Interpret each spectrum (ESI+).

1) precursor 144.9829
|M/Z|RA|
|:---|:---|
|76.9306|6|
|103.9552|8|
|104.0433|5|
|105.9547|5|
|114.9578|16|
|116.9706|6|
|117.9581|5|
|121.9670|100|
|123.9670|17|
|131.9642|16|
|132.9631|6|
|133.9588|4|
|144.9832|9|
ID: Reads as inorganic or metal-containing ion. Estimated probability 0.80. RT 490 s.

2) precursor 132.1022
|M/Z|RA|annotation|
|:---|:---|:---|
|86.0960|100|C5H12N+ (loss of CH2O2)|
|88.1238|7||
|89.0024|15||
|90.0010|10||
|97.0090|15||
|98.0044|17||
|102.0092|3||
|106.0147|10||
|109.0173|15||
|114.0904|6||
|115.9641|9||
|118.9699|6||
|132.1011|16|precursor|
ID: Likely formula C6H13NO2 ([M+H]+, ion C6H14NO2+). Class: Carboxylic acids and derivatives. This scan alone may not settle the call. Estimated probability 0.93. RT 491 s.
Possible structures for C6H13NO2 [M+H]+ (probability): 47% Leucine, CC(C)CC(N)C(=O)O | 6% Isoleucine, CCC(C)C(N)C(=O)O | 47% something else

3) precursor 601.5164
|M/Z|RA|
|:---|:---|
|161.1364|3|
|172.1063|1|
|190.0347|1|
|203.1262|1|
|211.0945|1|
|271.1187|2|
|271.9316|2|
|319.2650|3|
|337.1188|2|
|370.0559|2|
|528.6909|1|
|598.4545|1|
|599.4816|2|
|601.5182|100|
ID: Best ion formula, uncertain: C37H70NaO4+. This ion alone may not settle the call. RT 491 s.

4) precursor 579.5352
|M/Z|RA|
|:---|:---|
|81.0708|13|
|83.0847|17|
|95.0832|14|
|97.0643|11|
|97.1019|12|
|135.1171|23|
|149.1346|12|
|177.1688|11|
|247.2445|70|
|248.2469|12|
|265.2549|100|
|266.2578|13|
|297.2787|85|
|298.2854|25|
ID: Best ion formula, uncertain: C37H71O4+. This scan alone may not settle the call. RT 492 s.

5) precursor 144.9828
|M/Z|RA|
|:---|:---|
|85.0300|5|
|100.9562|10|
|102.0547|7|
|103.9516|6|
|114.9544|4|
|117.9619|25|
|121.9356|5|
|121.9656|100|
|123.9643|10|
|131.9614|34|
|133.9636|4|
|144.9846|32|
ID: Reads as inorganic or metal-containing ion. Estimated probability 0.80. RT 492 s.

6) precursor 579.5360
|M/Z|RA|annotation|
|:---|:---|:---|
|83.0843|18||
|97.0645|16|C6H9O+|
|97.1022|20|C7H13+|
|111.1176|15|C8H15+|
|121.1034|15||
|123.1166|14|C9H15+|
|135.1149|12||
|153.1323|14||
|247.2441|64||
|248.2488|15||
|265.2538|100|C18H33O+|
|266.2583|25||
|297.2803|96|C19H37O2+|
|298.2848|21||
ID: Best ion formula, uncertain: C37H71O4+. This scan alone may not settle the call. Estimated probability 0.85. RT 493 s.

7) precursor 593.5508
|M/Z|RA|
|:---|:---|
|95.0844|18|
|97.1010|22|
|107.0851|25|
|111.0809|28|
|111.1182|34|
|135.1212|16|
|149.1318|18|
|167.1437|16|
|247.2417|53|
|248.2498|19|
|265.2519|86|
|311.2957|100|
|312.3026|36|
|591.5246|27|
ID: Best ion formula, uncertain: C38H73O4+. RT 493 s.

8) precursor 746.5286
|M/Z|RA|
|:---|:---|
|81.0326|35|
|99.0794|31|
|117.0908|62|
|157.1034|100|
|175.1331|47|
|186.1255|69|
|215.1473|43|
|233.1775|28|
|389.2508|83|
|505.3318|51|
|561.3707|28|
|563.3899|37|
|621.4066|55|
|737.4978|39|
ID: Best ion formula, uncertain: C36H76NO14+. This spectrum alone may not be enough to confirm it. RT 494 s.

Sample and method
Organism: Homo sapiens
Instrument: maXis
Extract: 90% ethanol
Material: stool
Clinical group: rotavirus vaccine non-responder
Cesarean delivery: No
Treatment: antibiotic use: <1 month
Project: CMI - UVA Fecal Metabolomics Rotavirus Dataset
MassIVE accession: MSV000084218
